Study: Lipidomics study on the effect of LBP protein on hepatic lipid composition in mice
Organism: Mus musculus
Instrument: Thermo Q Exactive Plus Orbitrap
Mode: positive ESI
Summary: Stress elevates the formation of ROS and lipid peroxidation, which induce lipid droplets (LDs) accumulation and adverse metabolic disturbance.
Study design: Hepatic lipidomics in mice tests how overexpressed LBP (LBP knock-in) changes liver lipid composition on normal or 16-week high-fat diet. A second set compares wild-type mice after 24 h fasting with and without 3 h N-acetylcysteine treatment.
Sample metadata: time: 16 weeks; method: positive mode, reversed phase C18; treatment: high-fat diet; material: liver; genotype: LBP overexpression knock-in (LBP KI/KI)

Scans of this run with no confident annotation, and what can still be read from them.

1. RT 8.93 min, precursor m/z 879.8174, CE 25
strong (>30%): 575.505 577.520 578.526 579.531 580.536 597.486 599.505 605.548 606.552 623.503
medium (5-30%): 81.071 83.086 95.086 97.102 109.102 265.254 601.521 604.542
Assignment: Small ions: 109.102 C8H13+, 97.102 C7H13+, 95.086 C7H11+, 83.086 C6H11+, 81.071 C6H9+. No confident formula. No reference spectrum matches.

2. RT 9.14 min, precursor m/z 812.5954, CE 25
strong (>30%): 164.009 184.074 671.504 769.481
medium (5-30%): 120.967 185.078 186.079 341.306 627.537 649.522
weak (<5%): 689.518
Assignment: Tentative composition C49H83NO6P+. The spectrum may be mixed.

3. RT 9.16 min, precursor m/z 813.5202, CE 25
strong (>30%): 164.009 628.541 672.507 770.484 813.525 [C46H79KO7P+ (precursor)]
medium (5-30%): 95.086 [C7H11+] 120.967 184.074 [C9H12O4+•] 185.078 186.079 341.306 342.310 627.537 650.526 671.503
weak (<5%): 81.071 [C6H9+] 119.087 [C9H11+] 690.517
Assignment: Tentative composition C46H79KO7P+. This ion alone may not settle the call. Estimated probability 0.70.

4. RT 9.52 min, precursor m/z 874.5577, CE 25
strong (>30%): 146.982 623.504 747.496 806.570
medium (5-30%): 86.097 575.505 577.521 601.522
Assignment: Tentative composition C47H82NNaO10P+. This ion alone may not settle the call.

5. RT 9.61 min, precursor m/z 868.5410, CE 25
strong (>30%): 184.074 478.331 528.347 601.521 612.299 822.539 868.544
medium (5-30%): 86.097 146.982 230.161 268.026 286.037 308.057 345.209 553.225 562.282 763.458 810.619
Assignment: Mass differences fit CH2O2 to 822.539. Small ions: 86.097 C5H12N+. No confident formula. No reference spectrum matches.

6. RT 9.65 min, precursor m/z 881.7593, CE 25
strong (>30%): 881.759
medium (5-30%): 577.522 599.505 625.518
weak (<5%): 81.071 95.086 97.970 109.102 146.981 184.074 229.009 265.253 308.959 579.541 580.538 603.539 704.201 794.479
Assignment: Small ions: 109.102 C8H13+, 95.086 C7H11+, 81.071 C6H9+. No confident formula. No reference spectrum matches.

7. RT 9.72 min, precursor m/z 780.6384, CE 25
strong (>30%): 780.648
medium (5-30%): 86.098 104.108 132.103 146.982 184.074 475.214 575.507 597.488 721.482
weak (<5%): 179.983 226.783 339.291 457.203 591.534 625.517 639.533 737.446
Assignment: Small ions: 132.103 C6H14NO2+, 104.108 C5H14NO+, 86.098 C5H12N+. Possible markers: 104.108 (choline). No confident formula. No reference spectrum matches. The spectrum may be mixed.

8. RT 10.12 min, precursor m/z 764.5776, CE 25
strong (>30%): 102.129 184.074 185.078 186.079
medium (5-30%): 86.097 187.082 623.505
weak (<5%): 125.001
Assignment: Small ions: 102.129 C6H16N+, 86.097 C5H12N+. No confident formula. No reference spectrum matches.
